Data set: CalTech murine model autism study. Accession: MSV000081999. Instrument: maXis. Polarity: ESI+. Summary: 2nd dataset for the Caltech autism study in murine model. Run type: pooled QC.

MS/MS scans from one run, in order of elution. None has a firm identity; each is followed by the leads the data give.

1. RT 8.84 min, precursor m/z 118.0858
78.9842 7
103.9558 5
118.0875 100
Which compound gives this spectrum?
Best ion formula, uncertain: C5H12NO2+. A better scan would help confirm this.

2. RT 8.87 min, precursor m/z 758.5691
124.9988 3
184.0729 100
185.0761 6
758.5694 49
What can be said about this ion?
Tentatively the lipid PC 34:2 (C42H80NO8P, [M+H]+).
Fragment ions: 758.5694 = C42H81NO8P+ (precursor) | 184.0729 = C5H15NO4P+

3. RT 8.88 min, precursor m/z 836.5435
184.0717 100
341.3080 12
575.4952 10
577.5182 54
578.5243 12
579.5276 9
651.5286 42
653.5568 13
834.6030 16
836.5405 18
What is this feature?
C46H79NO10P+; most likely C46H78NO10P as [M+H]+. No structure assigned.
Fragment ions: 836.5405 = C46H79NO10P+ (precursor) | 577.5182 = C37H69O4+ | 184.0717 = C5H15NO4P+

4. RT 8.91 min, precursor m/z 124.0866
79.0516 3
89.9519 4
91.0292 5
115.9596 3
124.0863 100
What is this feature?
C6H10N3+; most likely C6H9N3 as [M+H]+. No structure assigned.

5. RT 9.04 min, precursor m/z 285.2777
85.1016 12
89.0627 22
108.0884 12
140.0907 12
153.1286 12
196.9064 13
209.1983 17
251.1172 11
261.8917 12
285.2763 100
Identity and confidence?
Ion formula C18H37O2+; adduct and structure open. A better scan would help confirm this.

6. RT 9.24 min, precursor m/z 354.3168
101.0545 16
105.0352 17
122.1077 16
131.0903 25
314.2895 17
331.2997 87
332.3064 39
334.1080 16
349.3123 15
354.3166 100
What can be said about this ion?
No annotation.

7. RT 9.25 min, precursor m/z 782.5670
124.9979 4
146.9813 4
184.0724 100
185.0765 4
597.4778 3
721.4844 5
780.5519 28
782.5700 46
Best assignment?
Best ion formula, uncertain: C44H81NO8P+.
Fragment ions: 782.5700 = C44H81NO8P+ (precursor) | 184.0724 = C5H15NO4P+

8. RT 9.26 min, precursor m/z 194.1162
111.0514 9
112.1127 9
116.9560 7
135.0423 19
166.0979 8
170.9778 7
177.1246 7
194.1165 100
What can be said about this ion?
Ion formula C11H16NO2+; adduct and structure open. A better scan would help confirm this.

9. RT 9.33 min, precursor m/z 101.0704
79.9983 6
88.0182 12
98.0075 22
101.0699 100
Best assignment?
Best ion formula, uncertain: C4H9N2O+.

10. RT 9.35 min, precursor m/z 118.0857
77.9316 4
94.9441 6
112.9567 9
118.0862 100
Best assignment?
Best ion formula, uncertain: C5H12NO2+.

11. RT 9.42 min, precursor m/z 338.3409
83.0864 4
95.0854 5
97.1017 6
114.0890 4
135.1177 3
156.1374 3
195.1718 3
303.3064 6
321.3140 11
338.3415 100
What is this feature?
C22H44NO+; most likely C22H43NO as [M+H]+. No structure assigned.

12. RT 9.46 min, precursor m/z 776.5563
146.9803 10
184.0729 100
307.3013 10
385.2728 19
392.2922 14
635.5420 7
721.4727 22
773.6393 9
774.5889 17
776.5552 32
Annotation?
Best ion formula, uncertain: C45H79NO7P+.
Fragment ions: 776.5552 = C45H79NO7P+ (precursor) | 635.5420 = C43H71O3+ | 307.3013 = C21H39O+ | 184.0729 = C5H15NO4P+

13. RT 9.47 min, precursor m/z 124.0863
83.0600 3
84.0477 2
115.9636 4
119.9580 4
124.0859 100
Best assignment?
Best ion formula, uncertain: C6H10N3+. A better scan would help confirm this.

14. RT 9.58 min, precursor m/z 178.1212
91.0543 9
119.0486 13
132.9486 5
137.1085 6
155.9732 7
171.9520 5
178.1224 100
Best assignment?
Ion formula C11H16NO+; adduct and structure open. A better scan would help confirm this.

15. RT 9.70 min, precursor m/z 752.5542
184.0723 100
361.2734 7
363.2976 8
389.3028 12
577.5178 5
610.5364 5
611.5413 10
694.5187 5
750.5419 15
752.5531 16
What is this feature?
Best ion formula, uncertain: C43H79NO7P+.
Fragment ions: 752.5531 = C43H79NO7P+ (precursor) | 694.5187 = C40H73NO6P+ loss of C3H6O | 611.5413 = C41H71O3+ | 577.5178 = C37H69O4+ | 389.3028 = C25H41O3+ | 361.2734 = C23H37O3+ | 184.0723 = C5H15NO4P+
